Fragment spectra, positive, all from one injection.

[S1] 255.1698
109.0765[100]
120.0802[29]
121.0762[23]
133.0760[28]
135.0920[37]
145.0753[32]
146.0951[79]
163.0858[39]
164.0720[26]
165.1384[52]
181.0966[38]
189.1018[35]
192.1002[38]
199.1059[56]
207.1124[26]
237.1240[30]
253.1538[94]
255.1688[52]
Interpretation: Precursor loses C4H8 to 199.1059. Small ions: 165.1384 C10H17N2+, 109.0765 C6H9N2+. Eluted at 0.8 min.

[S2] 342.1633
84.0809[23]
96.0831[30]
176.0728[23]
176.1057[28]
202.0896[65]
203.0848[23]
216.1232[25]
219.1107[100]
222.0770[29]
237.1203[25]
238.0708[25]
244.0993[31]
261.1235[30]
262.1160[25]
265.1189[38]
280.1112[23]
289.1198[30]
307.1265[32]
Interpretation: Precursor loses H2O + NH3 to 307.1265. Small ions: 84.0809 C5H10N+. Possible markers: 84.0809 (lysine or pipecolate immonium). Eluted at 1.1 min.

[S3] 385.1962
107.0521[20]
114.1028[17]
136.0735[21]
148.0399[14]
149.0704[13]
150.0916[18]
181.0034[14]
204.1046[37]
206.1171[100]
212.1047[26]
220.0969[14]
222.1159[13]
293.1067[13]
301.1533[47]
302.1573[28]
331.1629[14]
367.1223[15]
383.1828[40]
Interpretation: Precursor loses 3 H2O to 331.1629. Eluted at 1.3 min.

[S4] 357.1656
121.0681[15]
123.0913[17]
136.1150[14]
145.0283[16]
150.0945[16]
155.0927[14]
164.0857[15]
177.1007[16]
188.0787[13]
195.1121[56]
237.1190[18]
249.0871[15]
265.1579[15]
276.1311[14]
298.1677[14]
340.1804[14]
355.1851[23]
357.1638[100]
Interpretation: Precursor loses C6H10O5 to 195.1121, C6H12O6 to 177.1007. Small ions: 123.0913 C7H11N2+. Eluted at 1.5 min.

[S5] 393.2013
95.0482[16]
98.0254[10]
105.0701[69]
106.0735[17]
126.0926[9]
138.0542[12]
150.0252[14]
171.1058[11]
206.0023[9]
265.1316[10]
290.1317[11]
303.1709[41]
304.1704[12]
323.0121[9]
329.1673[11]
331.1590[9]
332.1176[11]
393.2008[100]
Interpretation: Small ions: 105.0701 C8H9+. Eluted at 2.1 min.

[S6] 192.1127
84.9509[13]
94.0775[13]
106.0662[18] "C7H8N+ (C3H6N2O lost)"
108.0825[12]
110.0606[15] "C6H8NO+ (C4H6N2 lost)"
117.0572[14] "C8H7N+•"
122.0849[12] "C7H10N2+•"
135.1054[13] "C9H13N+•"
145.0734[15]
146.0831[13] "C9H10N2+•"
147.0907[100] "C9H11N2+ (CH3NO lost)"
148.0989[15] "C9H12N2+•"
161.1042[15]
163.0922[12]
165.0967[15]
175.0873[16] "C10H11N2O+ (NH3 lost)"
177.1000[14]
184.0928[12]
Interpretation: Likely formula C10H13N3O ([M+H]+, ion C10H14N3O+). (p = 0.83). Eluted at 2.1 min.
Candidates for C10H13N3O [M+H]+, with the chance of each: 4-(6-amino-5-methyl-3-pyridinyl)but-3-enamide, Cc1cc(C=CCC(N)=O)cnc1N, p=0.04; 4-(3-amino-4-methyl-2-pyridinyl)but-3-enamide, Cc1ccnc(C=CCC(N)=O)c1N, p=0.03; 2,4-dimethyl-1-nitroso-2,3-dihydroquinoxaline, CC1CN(C)c2ccccc2N1N=O, p=0.03; other, p=0.90

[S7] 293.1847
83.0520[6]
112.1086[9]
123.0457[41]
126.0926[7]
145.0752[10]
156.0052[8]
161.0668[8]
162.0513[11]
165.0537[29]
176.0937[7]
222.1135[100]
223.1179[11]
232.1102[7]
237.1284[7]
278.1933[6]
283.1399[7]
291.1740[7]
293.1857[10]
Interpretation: No annotation. Eluted at 2.2 min.

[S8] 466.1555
97.0287[34] "C5H5O2+"
111.0447[43] "C6H7O2+"
114.1045[38]
115.0396[29] "C5H7O3+"
127.0386[69] "C6H7O3+"
137.0231[100] "C7H5O3+"
138.0238[29]
139.0381[27] "C7H7O3+"
145.0459[22]
145.0638[31] "C10H9O+"
155.0353[82]
162.0203[27]
171.0605[25]
179.0799[24]
197.1109[25]
209.0895[26]
301.0866[23]
449.2026[31]
Interpretation: Ion formula probably C18H28NO13+. (p = 0.89). Eluted at 3.7 min.

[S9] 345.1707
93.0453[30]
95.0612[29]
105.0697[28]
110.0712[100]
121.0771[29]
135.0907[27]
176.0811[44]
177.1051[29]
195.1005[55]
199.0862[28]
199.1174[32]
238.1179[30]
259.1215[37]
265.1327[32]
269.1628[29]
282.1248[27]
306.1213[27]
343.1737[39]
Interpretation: Small ions: 105.0697 C8H9+, 95.0612 C5H7N2+. Eluted at 3.7 min.

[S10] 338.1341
87.0446[12] "C4H7O2+"
123.0529[14]
135.0883[12]
140.0737[10]
175.0880[10]
176.0684[11]
182.1261[10]
194.0806[43] "C10H12NO3+"
195.0808[12] "C14H11O+"
205.0984[11] "C11H13N2O2+"
209.0933[37] "C10H13N2O3+"
210.0753[100] "C10H12NO4+"
211.0805[11]
247.1075[17] "C13H15N2O3+ (C2H5NO3 lost)"
293.1118[14] "C14H17N2O5+ (CH3NO lost)"
321.1081[12] "C15H17N2O6+ (NH3 lost)"
321.1454[17]
336.1705[12]
Interpretation: Ion formula probably C15H20N3O6+. (p = 0.61). Eluted at 3.9 min.

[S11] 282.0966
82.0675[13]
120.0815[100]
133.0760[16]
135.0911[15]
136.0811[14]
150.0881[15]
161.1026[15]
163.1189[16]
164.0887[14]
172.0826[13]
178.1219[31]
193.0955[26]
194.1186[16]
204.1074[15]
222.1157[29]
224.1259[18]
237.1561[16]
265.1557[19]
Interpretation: Small ions: 120.0815 C8H10N+. Possible markers: 120.0815 (phenylalanine immonium). Eluted at 4.4 min.

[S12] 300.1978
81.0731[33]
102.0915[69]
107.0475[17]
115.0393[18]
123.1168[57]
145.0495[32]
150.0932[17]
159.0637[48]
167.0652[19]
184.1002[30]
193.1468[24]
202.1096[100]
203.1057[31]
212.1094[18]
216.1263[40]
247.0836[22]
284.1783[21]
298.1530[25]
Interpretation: Small ions: 123.1168 C9H15+. Eluted at 4.5 min.

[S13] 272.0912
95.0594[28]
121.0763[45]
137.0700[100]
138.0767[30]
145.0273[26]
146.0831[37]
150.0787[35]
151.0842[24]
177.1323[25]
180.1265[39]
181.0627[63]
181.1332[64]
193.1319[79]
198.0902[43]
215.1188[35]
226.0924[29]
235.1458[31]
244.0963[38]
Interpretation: Precursor loses CO to 244.0963, C2H2O3 to 198.0902. Eluted at 4.7 min.

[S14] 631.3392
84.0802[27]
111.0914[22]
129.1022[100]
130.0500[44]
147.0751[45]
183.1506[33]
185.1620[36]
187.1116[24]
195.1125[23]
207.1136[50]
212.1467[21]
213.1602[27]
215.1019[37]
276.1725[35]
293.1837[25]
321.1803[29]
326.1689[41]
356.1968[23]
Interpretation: Small ions: 130.0500 C5H8NO3+, 111.0914 C6H11N2+, 84.0802 C5H10N+. Possible markers: 84.0802 (lysine or pipecolate immonium). Eluted at 5.0 min.

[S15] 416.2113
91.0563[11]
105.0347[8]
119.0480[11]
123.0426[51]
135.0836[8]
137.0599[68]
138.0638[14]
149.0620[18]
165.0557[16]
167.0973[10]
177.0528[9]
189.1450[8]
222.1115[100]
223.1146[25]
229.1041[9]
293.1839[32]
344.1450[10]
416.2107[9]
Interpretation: Unknown. Eluted at 5.3 min.

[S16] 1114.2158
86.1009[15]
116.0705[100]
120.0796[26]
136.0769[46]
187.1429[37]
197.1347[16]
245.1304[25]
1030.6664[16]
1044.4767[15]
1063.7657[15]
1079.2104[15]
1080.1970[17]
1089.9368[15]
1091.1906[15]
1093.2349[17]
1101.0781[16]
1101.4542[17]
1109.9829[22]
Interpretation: Small ions: 136.0769 C8H10NO+, 116.0705 C5H10NO2+. Possible markers: 136.0769 (tyrosine immonium). Eluted at 6.2 min.

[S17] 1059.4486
115.0856[18]
116.0696[100] "C5H10NO2+"
120.0807[27] "C8H10N+"
125.0708[14] "C6H9N2O+"
136.0746[13]
175.0490[13]
187.1408[20]
197.1310[11] "C15H17+"
217.1337[20] "C13H17N2O+"
230.0768[18]
233.0893[13]
237.1211[13]
245.1291[19]
263.1383[14]
360.1971[12]
389.3170[16]
998.1630[13]
1059.4596[26] "C45H67N14O12S2+ (precursor)"
Interpretation: [M+NH4]+ of C45H63N13O12S2; a weak lead is Ornipressin, NCCCC(NC(=O)C1CCCN1C(=O)C1CSSCC(N)C(=O)NC(Cc2ccc(O)cc2)C(=O)NC(Cc2ccccc2)C(=O)NC(CCC(N)=O)C(=O)NC(CC(N)=O)C(=O)N1)C(=O)NCC(N)=O or something close to it. (p = 0.58). Eluted at 6.3 min.
Candidates for C45H63N13O12S2 [M+NH4]+, with the chance of each: Ornipressin, NCCCC(NC(=O)C1CCCN1C(=O)C1CSSCC(N)C(=O)NC(Cc2ccc(O)cc2)C(=O)NC(Cc2ccccc2)C(=O)NC(CCC(N)=O)C(=O)NC(CC(N)=O)C(=O)N1)C(=O)NCC(N)=O, p=0.58; other, p=0.42

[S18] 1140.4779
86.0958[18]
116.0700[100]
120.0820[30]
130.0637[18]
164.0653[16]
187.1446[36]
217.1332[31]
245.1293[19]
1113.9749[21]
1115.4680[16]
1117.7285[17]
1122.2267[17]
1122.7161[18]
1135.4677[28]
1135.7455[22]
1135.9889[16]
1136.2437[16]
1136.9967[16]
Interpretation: Small ions: 116.0700 C5H10NO2+, 86.0958 C5H12N+. Possible markers: 86.0958 (leucine or isoleucine immonium). Eluted at 6.3 min.

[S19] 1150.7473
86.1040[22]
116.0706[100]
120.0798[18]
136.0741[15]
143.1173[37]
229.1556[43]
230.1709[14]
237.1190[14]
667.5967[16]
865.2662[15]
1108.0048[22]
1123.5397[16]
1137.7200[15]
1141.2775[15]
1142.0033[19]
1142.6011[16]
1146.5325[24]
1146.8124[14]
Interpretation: Small ions: 116.0706 C5H10NO2+. Eluted at 6.4 min.

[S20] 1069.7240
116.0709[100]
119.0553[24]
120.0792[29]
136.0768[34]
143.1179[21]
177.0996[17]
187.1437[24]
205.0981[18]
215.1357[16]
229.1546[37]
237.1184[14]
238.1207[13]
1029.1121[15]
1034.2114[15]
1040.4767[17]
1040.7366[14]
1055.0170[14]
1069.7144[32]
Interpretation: Small ions: 136.0768 C8H10NO+, 116.0709 C5H10NO2+. Possible markers: 136.0768 (tyrosine immonium). Eluted at 6.5 min.

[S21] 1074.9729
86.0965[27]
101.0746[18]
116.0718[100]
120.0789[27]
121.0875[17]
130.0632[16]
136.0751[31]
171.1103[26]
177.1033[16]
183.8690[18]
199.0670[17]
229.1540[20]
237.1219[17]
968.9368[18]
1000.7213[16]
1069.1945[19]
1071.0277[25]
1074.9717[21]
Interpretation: Small ions: 116.0718 C5H10NO2+, 86.0965 C5H12N+. Possible markers: 86.0965 (leucine or isoleucine immonium). Eluted at 6.6 min.

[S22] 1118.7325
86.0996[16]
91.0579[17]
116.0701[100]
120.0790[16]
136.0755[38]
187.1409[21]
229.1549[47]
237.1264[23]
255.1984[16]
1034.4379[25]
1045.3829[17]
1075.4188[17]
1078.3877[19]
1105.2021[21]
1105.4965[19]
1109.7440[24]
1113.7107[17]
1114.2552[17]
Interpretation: Small ions: 116.0701 C5H10NO2+. Eluted at 6.6 min.

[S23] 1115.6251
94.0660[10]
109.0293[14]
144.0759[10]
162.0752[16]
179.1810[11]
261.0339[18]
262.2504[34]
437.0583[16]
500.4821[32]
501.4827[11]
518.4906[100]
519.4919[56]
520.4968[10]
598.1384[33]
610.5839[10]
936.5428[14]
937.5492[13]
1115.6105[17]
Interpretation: Small ions: 144.0759 C5H10N3O2+, 109.0293 C6H5O2+, 94.0660 C6H8N+. Eluted at 11.0 min.

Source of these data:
Sample origin: Solanum tuberosum
Acquired on: maXis Impact
Sample: treatment: Fries; method: C18 reversed-phase, positive polarity, maXis Impact; strain: Russet Burbank; flesh color: White; material: potato tuber
Project: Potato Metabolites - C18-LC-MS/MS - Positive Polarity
Tags: Potato metabolites
MassIVE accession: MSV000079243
